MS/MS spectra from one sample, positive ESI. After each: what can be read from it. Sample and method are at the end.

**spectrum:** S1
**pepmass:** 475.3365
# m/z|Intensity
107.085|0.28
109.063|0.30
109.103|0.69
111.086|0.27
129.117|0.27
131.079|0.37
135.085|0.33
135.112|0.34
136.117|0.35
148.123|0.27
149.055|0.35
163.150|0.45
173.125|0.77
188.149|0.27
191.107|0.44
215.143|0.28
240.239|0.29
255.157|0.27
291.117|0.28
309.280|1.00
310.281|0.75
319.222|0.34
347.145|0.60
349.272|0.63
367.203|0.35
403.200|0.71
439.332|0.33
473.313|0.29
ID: Fragments with one fitting formula: 135.112 C5H15N2O2+, 107.085 C8H11+. Retention 544 s.

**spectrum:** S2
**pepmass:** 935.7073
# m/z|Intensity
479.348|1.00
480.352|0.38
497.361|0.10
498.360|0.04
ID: Ion formula probably C60H96NaO6+. (p = 0.79). Retention 502 s.
Peaks: 479.348: C30H48NaO3+

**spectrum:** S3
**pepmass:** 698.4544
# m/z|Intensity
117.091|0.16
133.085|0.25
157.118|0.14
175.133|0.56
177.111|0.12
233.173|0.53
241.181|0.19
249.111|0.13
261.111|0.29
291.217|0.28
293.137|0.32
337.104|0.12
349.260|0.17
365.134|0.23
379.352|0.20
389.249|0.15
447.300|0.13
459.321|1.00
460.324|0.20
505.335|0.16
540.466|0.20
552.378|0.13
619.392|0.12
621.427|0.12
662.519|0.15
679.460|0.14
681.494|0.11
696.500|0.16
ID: Fragments with one fitting formula: 117.091 C6H13O2+. Retention 563 s.

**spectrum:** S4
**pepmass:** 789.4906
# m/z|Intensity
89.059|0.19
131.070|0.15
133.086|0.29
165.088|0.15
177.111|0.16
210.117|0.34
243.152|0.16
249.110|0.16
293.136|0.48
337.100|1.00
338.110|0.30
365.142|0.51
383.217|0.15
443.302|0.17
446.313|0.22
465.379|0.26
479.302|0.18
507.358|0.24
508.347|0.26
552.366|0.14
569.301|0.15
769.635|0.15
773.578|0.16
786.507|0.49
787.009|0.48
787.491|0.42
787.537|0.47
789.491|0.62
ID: Fragments with one fitting formula: 133.086 C6H13O3+, 131.070 C6H11O3+, 89.059 C4H9O2+. Often a marker: 133.086 (polyethylene glycol unit), 89.059 (polyethylene glycol unit); isomers are possible. Retention 557 s.

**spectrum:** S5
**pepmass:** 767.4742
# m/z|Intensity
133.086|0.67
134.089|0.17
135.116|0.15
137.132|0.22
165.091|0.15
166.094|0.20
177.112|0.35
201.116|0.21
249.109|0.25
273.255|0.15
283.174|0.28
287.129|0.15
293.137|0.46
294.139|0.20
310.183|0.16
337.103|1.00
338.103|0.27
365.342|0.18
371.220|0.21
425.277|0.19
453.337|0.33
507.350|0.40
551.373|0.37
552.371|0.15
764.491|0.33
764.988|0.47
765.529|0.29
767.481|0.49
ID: Fragments with one fitting formula: 165.091 C10H13O2+, 137.132 C10H17+, 135.116 C10H15+, 133.086 C6H13O3+. Often a marker: 133.086 (polyethylene glycol unit); isomers are possible. Retention 557 s.

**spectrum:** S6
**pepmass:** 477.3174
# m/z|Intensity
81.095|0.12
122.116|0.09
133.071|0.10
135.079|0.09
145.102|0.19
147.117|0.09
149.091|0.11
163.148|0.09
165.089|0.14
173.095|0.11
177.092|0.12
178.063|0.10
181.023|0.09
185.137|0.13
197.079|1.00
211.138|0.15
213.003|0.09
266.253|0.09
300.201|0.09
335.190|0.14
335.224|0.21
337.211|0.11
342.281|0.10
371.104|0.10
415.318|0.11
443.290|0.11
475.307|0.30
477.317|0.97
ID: Fragments with one fitting formula: 163.148 C12H19+, 149.091 C5H13N2O3+, 147.117 C11H15+, 145.102 C11H13+. Retention 486 s.

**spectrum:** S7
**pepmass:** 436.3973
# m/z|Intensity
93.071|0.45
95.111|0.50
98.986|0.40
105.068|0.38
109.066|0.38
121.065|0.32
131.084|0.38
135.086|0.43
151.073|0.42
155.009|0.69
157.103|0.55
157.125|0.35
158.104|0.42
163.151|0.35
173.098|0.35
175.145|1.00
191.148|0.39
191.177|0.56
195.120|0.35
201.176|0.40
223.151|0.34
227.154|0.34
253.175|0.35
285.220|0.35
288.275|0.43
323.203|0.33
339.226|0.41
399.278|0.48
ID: Fragments with one fitting formula: 121.065 C8H9O+. Retention 560 s.

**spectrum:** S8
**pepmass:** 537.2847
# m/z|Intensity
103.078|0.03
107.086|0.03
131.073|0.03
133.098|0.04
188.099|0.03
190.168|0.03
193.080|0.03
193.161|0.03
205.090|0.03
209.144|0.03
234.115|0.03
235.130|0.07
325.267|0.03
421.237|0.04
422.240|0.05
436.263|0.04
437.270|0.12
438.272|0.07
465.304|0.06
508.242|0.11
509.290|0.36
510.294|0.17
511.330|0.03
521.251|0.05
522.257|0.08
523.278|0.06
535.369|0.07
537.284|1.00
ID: Ion formula probably C33H37N4O3+. Retention 508 s.

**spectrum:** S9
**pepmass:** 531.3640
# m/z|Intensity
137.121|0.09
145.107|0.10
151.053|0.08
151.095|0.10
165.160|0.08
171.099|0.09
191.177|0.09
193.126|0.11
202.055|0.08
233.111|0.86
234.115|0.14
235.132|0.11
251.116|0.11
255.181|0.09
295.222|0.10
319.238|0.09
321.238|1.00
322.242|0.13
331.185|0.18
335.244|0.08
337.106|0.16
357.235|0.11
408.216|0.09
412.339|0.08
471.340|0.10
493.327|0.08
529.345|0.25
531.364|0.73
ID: Ion formula probably C30H52NaO6+. This scan alone may not settle the call. Retention 520 s.

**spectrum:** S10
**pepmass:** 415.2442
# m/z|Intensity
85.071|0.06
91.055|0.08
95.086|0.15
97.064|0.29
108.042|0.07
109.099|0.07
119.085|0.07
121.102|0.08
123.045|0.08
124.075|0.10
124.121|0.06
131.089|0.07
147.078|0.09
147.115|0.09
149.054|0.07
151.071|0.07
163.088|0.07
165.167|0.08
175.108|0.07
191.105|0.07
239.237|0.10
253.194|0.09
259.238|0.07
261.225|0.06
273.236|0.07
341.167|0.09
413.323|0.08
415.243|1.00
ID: Ion formula probably C23H36NaO5+. Retention 539 s.

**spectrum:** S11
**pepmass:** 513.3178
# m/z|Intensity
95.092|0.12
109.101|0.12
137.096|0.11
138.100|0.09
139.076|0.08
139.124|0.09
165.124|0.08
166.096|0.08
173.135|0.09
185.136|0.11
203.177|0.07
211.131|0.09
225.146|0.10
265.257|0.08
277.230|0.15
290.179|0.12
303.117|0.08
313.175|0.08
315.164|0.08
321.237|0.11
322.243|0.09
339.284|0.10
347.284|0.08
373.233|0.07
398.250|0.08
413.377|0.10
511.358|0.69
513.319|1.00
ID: Fragments with one fitting formula: 139.076 C8H11O2+, 137.096 C9H13O+, 109.101 C8H13+. Retention 522 s.

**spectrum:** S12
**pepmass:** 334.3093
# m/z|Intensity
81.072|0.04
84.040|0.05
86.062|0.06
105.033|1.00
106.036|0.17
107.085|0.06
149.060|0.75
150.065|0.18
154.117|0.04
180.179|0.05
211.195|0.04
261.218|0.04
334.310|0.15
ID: Ion formula probably C22H40NO+. Retention 543 s.

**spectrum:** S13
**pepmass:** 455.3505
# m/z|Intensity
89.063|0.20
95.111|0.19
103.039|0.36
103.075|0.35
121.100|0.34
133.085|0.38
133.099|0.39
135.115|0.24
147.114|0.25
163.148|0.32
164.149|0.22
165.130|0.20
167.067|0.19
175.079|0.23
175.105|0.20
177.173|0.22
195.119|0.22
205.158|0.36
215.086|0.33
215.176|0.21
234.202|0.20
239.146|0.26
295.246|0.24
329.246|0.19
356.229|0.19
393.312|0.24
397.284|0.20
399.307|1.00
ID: Ion formula probably C30H47O3+. Much of the strong signal is not assigned to this ion. Retention 474 s.

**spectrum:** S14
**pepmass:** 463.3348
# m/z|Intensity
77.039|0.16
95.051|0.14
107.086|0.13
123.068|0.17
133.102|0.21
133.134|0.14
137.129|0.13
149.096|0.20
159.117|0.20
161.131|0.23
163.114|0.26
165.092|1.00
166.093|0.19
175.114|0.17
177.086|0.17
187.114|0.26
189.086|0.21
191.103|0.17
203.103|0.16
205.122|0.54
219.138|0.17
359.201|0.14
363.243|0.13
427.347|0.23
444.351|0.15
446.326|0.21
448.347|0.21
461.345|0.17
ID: Fragments with one fitting formula: 159.117 C12H15+, 149.096 C10H13O+, 133.134 C6H17N2O+, 107.086 C8H11+, 77.039 C6H5+. Retention 518 s.

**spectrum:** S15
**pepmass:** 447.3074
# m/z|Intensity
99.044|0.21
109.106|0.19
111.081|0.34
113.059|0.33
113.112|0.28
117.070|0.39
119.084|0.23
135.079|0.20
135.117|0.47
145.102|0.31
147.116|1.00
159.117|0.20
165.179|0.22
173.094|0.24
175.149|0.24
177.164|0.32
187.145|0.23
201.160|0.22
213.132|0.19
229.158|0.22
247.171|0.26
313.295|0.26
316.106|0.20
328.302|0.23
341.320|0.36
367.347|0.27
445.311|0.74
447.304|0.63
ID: Fragments with one fitting formula: 159.117 C12H15+, 145.102 C11H13+, 135.117 C10H15+, 117.070 C9H9+, 111.081 C7H11O+, 99.044 C5H7O2+. Retention 549 s.

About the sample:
Organism: Homo sapiens
Instrument: maXis
Study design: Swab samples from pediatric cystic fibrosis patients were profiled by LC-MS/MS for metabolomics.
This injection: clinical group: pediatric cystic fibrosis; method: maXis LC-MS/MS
Study: Pediatric CF samples
